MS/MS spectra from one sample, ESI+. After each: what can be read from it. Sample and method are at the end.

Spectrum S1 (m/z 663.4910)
(59.050,5) (C3H7O+)
(91.925,6)
(128.031,31) (C3H7NNaO3+)
(160.048,5)
(173.107,5) (C11H13N2+)
(334.234,8) (C18H33NNaO3+)
(421.266,18) (C21H38N2NaO5+)
(474.993,5)
(576.457,19) (C33H63NNaO5+)
(663.491,100) (precursor)
[M+Na]+ of C36H68N2O7; a weak lead is Topostin D (D640), CCCCCCCCCCCCCC(CC(=O)NCC(=O)NC(CO)C(=O)O)OC(=O)CCCCCCCCCCCC(C)C or something close to it. Likely class: Carboxylic acids and derivatives. Retention 9.5 min.
Possible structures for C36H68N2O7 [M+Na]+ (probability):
  CC(C)CCCCCCCCCCCC(=O)OC(CCCCCCCCCCC(C)C)CC(=O)NCC(=O)NC(CO)C(=O)O: 0.30
  Topostin D (D640), CCCCCCCCCCCCCC(CC(=O)NCC(=O)NC(CO)C(=O)O)OC(=O)CCCCCCCCCCCC(C)C: 0.10
  NAGlySer 15:0/16:0, CCCCCCCCCCCCCCC(=O)OC(CCCCCCCC)CCCCCCC(=O)NCC(=O)NC(CO)C(=O)O: 0.08
  other: 0.52

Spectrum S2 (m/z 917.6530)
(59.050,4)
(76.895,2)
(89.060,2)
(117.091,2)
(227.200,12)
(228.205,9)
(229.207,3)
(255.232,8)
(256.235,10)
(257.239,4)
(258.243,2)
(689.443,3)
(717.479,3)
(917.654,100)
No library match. No confident formula. By mass alone: 117.091 C6H13O2+, 89.060 C4H9O2+, 59.050 C3H7O+. Possible markers: 89.060 (polyethylene glycol unit). Retention 9.5 min.

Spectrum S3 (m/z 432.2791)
(67.972,5)
(87.044,9) (C4H7O2+)
(89.060,100) (C4H9O2+)
(94.978,5)
(133.086,63)
(177.111,24) (C8H17O4+)
(408.345,6)
[M+NH4]+ of C18H38O10, probably Nonaethylene glycol, OCCOCCOCCOCCOCCOCCOCCOCCOCCO. Likely class: Organooxygen compounds. Retention 9.5 min.
Possible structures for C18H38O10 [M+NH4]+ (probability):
  Nonaethylene glycol, OCCOCCOCCOCCOCCOCCOCCOCCOCCO: 0.86
  other: 0.14

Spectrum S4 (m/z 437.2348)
(53.992,1)
(90.895,2)
(98.984,48)
(105.070,10) (C8H9+)
(116.995,2)
(153.102,11)
(246.757,2)
(437.235,100) (precursor)
[M+Na]+ of C18H38O10, probably Nonaethylene glycol, OCCOCCOCCOCCOCCOCCOCCOCCOCCO. Likely class: Organooxygen compounds. Another ion of the same compound would help confirm this. Retention 9.5 min.

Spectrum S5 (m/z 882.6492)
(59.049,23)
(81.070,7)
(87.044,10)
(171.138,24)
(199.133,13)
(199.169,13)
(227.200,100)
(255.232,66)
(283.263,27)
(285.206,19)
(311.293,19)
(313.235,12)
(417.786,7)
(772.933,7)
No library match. No confident formula. By mass alone: 171.138 C10H19O2+, 87.044 C4H7O2+, 81.070 C6H9+, 59.049 C3H7O+. Retention 9.5 min.

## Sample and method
Species: Homo sapiens
MS platform: Q Exactive
Study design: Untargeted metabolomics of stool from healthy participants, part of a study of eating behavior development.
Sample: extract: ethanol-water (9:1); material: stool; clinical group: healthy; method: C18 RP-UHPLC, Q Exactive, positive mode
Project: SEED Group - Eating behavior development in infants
Keywords: Metabolomics
